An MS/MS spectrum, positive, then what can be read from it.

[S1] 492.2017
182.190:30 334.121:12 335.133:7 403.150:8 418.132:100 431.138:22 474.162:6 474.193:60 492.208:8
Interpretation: Neutral losses: H2O to 474.193. Tentative formulas, best first: C25H34NO7S+ (82% of fragment height). It comes off at 763 s.

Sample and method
MS platform: TripleTOF 5600
Study design: Aspergillus sydowii was grown at optimal (1 M) and saturated (5.13 M) NaCl to study the metabolome under hypersaline stress. Culture supernatants were compared with their matching salt media controls without the fungus.
Preparation in this study: Cell-free supernatant lyophilized, extracted with cold acetone, resuspended in water:acetonitrile 95:5. Phenyl-Hexyl nanoLC, TripleTOF 5600+ ESI positive, data-dependent acquisition.
Method: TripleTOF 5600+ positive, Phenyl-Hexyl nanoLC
Run type: pooled QC
Dataset: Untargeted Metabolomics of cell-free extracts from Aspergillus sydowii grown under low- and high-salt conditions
